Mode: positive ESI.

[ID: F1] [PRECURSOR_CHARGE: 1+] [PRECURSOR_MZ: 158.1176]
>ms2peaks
158.117 21.0 <precursor>
112.112 100.0 <C7H14N+ loss of CH2O2>
102.091 27.5 <C5H12NO+ loss of C3H4O>
102.055 27.5 <C4H8NO2+ loss of C4H8>
87.056 44.8
86.097 72.9 <C5H12N+ loss of C3H4O2>
70.066 14.8 <C4H8N+ loss of C4H8O2>
69.070 25.1 <C5H9+ loss of C3H7NO2>
57.070 16.2 <C4H9+>
56.050 35.6 <C3H6N+>
-> C8H16NO2+; most likely C8H15NO2 as [M+H]+. No structure assigned. (p = 0.87). Observed at 631 s.
Candidates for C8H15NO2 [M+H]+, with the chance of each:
- 2-(ethenylamino)-4-methylpentanoic acid, C=CNC(CC(C)C)C(=O)O (0.13)
- 2-methyl-4-(2-methylpropyl)-1,3-oxazolidin-5-one, CC(C)CC1NC(C)OC1=O (0.04)
- not listed (0.83)

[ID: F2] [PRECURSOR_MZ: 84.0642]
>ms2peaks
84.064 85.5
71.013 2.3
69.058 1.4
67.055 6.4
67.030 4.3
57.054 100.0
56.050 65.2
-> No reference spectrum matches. Formula: undetermined. Precursor loses HCN to 57.054. Observed at 633 s.

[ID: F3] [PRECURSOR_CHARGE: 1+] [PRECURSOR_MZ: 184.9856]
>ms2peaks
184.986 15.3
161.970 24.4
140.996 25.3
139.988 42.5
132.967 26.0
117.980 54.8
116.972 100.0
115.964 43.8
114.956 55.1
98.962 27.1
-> Reads as inorganic or metal-containing ion. (p = 0.80). Observed at 634 s.

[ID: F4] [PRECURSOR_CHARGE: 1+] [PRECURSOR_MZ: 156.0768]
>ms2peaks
156.081 31.2
139.074 13.9 <C6H9N3O+•>
114.066 8.9 <C4H8N3O+ loss of C2H2O>
113.107 6.3
110.071 100.0 <C5H8N3+ loss of CH2O2>
98.097 11.2
98.048 21.1
70.066 6.5 <C4H8N+ loss of C2H2N2O2>
69.045 50.6 <C3H5N2+ loss of C3H5NO2>
58.066 10.0 <C3H8N+ loss of C3H2N2O2>
-> C6H10N3O2+; most likely C6H9N3O2 as [M+H]+. No structure assigned. (p = 0.86). Observed at 634 s.
Candidates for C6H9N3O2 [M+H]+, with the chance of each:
- histidine, NC(Cc1c[nH]cn1)C(=O)O (0.13)
- 3-(1-Pyrazolyl)-alanine, NC(Cn1cccn1)C(=O)O (0.07)
- 2-(pyrazol-1-ylamino)propanoic acid, CC(Nn1cccn1)C(=O)O (0.07)
- not listed (0.73)

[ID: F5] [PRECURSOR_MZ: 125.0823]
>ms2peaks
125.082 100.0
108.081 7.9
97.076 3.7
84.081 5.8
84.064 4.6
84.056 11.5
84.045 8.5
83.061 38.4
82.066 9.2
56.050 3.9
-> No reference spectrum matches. Formula candidates: C5H9N4+ 0.60. Top candidate: [M+H]+ of C5H8N4. Assuming C5H9N4+: main product ions: 84.056 C3H6N3+, 83.061 C4H7N2+, 56.050 C3H6N+. Observed at 636 s.

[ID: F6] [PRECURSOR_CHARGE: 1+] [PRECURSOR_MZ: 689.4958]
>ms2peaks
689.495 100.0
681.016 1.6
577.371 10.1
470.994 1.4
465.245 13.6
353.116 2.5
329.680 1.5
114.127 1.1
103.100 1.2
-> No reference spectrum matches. Formula candidates: C39H70NaO8+ 0.20. Observed at 637 s.

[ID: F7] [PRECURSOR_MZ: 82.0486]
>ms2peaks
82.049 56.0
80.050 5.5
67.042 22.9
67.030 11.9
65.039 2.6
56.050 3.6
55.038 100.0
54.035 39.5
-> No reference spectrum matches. Formula: undetermined. Precursor loses HCN to 55.038. Observed at 637 s.

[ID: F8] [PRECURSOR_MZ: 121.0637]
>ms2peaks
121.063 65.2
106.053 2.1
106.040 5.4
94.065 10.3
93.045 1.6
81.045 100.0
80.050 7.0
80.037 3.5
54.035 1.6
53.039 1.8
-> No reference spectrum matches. Formula: undetermined. By mass alone: 81.045 C4H5N2+, 80.050 C5H6N+. Observed at 637 s.

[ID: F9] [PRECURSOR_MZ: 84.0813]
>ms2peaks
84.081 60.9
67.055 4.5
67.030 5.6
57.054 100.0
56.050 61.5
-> C5H10N+; most likely C5H9N as [M+H]+. No structure assigned. Observed at 638 s.

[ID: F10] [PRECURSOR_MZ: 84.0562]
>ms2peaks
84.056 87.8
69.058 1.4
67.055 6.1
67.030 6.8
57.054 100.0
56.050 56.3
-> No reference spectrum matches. Formula: undetermined. By mass alone: 67.055 C5H7+, 67.030 C3H3N2+, 56.050 C3H6N+. Observed at 641 s.

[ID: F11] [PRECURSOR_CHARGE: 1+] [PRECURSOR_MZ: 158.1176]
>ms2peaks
158.117 17.5 <precursor>
112.112 100.0 <C7H14N+ loss of CH2O2>
102.092 23.0 <C5H12NO+ loss of C3H4O>
102.055 19.1 <C4H8NO2+ loss of C4H8>
87.056 46.9
86.097 64.6 <C5H12N+ loss of C3H4O2>
70.066 12.7 <C4H8N+ loss of C4H8O2>
69.071 15.9 <C5H9+ loss of C3H7NO2>
59.061 9.9
56.050 32.5 <C3H6N+>
-> C8H16NO2+; most likely C8H15NO2 as [M+H]+. No structure assigned. (p = 0.87). Observed at 642 s.
Candidates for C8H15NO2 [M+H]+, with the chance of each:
- 2-(ethenylamino)-4-methylpentanoic acid, C=CNC(CC(C)C)C(=O)O (0.13)
- 2-methyl-4-(2-methylpropyl)-1,3-oxazolidin-5-one, CC(C)CC1NC(C)OC1=O (0.04)
- not listed (0.83)

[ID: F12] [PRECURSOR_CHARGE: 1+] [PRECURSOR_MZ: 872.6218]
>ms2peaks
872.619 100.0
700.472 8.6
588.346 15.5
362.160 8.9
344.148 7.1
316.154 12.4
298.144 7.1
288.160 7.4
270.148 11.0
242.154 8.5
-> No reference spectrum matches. Formula: undetermined. Observed at 642 s.

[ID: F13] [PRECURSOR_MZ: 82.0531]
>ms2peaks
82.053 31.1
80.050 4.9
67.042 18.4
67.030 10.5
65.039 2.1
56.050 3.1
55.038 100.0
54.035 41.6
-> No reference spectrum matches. Formula: undetermined. By mass alone: 67.030 C3H3N2+, 54.035 C3H4N+. Observed at 643 s.

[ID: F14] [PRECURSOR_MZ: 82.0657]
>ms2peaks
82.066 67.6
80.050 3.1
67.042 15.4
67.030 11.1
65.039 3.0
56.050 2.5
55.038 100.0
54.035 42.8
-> C5H8N+; most likely C5H7N as [M+H]+. No structure assigned. Observed at 645 s.

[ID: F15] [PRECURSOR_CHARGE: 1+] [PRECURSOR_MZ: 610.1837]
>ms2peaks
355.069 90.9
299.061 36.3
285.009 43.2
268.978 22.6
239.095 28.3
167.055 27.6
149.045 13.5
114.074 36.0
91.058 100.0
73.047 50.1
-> Reads as siloxane background ion. (p = 0.95). Observed at 646 s.

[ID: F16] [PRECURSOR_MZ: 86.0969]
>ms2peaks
86.097 100.0 <precursor>
71.073 6.3
71.061 11.4
69.070 26.2 <C5H9+ loss of NH3>
69.058 13.8
69.053 10.4
68.050 8.4
59.069 4.8
58.066 52.2 <C3H8N+ loss of C2H4>
55.019 5.3
-> C5H12N+; most likely C5H11N as [M+H]+. No structure assigned. Likely class: Organonitrogen compounds. (p = 0.78). Observed at 647 s.
Candidates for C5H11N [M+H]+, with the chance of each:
- pentan-3-imine, CCC(=N)CC (0.06)
- pentan-2-imine, CCCC(C)=N (0.04)
- not listed (0.90)

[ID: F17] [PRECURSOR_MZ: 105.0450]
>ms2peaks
105.045 74.7 <precursor>
101.104 2.1
78.034 2.0
64.019 100.0 <C4H2N+ loss of C2H3N>
55.019 40.2
54.034 3.9
-> Ion formula probably C6H5N2+. A better scan would help confirm this. (p = 0.89). Observed at 647 s.

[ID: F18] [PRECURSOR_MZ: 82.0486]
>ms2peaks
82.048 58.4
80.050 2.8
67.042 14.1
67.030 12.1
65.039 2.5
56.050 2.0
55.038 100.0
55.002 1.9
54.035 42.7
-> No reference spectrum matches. Formula: undetermined. Precursor loses HCN to 55.038. Observed at 649 s.

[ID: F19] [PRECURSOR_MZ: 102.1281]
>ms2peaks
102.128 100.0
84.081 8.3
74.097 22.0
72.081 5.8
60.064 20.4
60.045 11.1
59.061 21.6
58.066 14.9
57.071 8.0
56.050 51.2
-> Ion formula C6H16N+; adduct and structure open. Observed at 650 s.

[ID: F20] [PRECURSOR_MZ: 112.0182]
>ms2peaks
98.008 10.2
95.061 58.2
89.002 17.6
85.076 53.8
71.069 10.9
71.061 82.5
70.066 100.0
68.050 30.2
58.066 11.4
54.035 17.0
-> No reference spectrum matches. Formula: undetermined. Observed at 650 s.

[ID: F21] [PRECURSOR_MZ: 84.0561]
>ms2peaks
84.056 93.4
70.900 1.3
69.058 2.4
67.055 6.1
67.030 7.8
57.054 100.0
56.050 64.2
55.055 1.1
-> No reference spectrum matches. Formula: undetermined. By mass alone: 67.055 C5H7+, 67.030 C3H3N2+, 56.050 C3H6N+. Observed at 652 s.

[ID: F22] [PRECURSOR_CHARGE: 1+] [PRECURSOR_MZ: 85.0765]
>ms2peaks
85.076 100.0 <precursor>
68.050 33.4 <C4H6N+ loss of NH3>
58.066 22.0 <C3H8N+ loss of HCN>
57.045 3.6 <C2H5N2+ loss of C2H4>
56.050 3.5 <C3H6N+ loss of CH3N>
-> C4H9N2+; most likely C4H8N2 as [M+H]+. No structure assigned. (p = 0.71). Observed at 653 s.
Candidates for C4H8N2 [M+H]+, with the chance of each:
- 4-aminobutanenitrile, N#CCCCN (0.06)
- 2-methylpropane-1,3-diimine, CC(C=N)C=N (0.04)
- not listed (0.90)

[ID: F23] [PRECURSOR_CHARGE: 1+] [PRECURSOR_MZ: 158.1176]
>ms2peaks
158.117 20.4 <precursor>
130.123 8.7 <C7H16NO+ loss of CO>
112.112 100.0 <C7H14N+ loss of CH2O2>
102.092 22.0 <C5H12NO+ loss of C3H4O>
102.055 23.1 <C4H8NO2+ loss of C4H8>
87.056 43.4
86.097 74.5 <C5H12N+ loss of C3H4O2>
70.066 11.9 <C4H8N+ loss of C4H8O2>
69.070 23.9 <C5H9+ loss of C3H7NO2>
56.050 35.0 <C3H6N+>
-> C8H16NO2+; most likely C8H15NO2 as [M+H]+. No structure assigned. (p = 0.87). Observed at 654 s.
Candidates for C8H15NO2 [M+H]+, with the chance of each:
- 2-(ethenylamino)-4-methylpentanoic acid, C=CNC(CC(C)C)C(=O)O (0.13)
- 2-methyl-4-(2-methylpropyl)-1,3-oxazolidin-5-one, CC(C)CC1NC(C)OC1=O (0.04)
- not listed (0.83)

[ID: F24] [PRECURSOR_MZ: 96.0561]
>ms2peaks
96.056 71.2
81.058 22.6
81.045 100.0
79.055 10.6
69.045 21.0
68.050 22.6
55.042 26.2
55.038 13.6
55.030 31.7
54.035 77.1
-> Ion formula probably C4H6N3+. Observed at 656 s.

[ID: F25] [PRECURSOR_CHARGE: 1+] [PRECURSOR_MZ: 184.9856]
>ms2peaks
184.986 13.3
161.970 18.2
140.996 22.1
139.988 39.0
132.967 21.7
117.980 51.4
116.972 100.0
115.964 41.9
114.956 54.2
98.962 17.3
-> Reads as inorganic or metal-containing ion. (p = 0.80). Observed at 656 s.

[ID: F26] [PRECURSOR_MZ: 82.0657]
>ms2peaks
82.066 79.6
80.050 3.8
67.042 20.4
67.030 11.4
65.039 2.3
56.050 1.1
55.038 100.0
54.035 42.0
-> C5H8N+; most likely C5H7N as [M+H]+. No structure assigned. Observed at 656 s.

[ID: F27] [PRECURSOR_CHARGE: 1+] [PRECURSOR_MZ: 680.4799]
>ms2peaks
663.453 44.5 <C42H64O4P+ loss of NH3>
607.390 62.1 <C38H56O4P+ loss of C4H11N>
551.328 30.3 <C34H48O4P+>
495.265 78.9 <C30H40O4P+>
439.203 93.5 <C26H32O4P+>
383.140 51.7 <C22H24O4P+>
327.077 100.0 <C18H16O4P+>
251.047 17.2 <C12H12O4P+>
147.117 5.8 <C11H15+>
57.071 41.6 <C4H9+ from *C(C)(C)C>
-> Likely Tris(2,4-di-tert-butylphenyl)phosphate, CC(C)(C)c1ccc(OP(=O)(Oc2ccc(C(C)(C)C)cc2C(C)(C)C)Oc2ccc(C(C)(C)C)cc2C(C)(C)C)c(C(C)(C)C)c1 (C42H63O4P, [M+NH4]+). Likely class: Organic phosphoric acids and derivatives. (p = 0.71). Observed at 657 s.
Candidates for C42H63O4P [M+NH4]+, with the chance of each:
- Tris(2,4-di-tert-butylphenyl)phosphate, CC(C)(C)c1ccc(OP(=O)(Oc2ccc(C(C)(C)C)cc2C(C)(C)C)Oc2ccc(C(C)(C)C)cc2C(C)(C)C)c(C(C)(C)C)c1 (0.71)
- not listed (0.29)

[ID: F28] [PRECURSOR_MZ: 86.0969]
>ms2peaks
86.097 100.0 <precursor>
71.074 6.3
71.061 15.5
69.070 26.4 <C5H9+ loss of NH3>
69.058 13.9
69.053 12.5
68.050 8.8
59.069 6.5
58.066 56.8 <C3H8N+ loss of C2H4>
55.019 8.6
-> C5H12N+; most likely C5H11N as [M+H]+. No structure assigned. (p = 0.78). Observed at 658 s.
Candidates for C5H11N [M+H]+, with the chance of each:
- pentan-3-imine, CCC(=N)CC (0.06)
- pentan-2-imine, CCCC(C)=N (0.04)
- not listed (0.90)

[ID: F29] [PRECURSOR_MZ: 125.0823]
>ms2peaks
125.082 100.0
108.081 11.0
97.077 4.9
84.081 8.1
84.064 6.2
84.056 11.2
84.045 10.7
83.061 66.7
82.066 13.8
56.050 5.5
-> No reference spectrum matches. Formula candidates: C5H9N4+ 0.45. By mass alone: 108.081 C7H10N+, 97.077 C5H9N2+, 84.081 C5H10N+, 84.045 C4H6NO+, 83.061 C4H7N2+, 82.066 C5H8N+, 56.050 C3H6N+. Observed at 659 s.

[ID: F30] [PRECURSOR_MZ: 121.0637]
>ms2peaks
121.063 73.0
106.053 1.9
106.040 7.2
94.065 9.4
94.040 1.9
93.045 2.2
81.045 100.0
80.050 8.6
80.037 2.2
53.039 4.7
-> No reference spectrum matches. Formula: undetermined. By mass alone: 106.040 C5H4N3+, 81.045 C4H5N2+, 80.050 C5H6N+. Observed at 660 s.

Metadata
Mass spectrometer: Q Exactive Plus
Extract: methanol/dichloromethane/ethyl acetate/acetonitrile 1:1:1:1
Material: backyard soil
State: CA
Method: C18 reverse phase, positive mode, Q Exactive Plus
Setting: city: Citrus Heights
Data set: Universtiy of Oklahoma USA soils 2019
Keywords: soil, citizen science
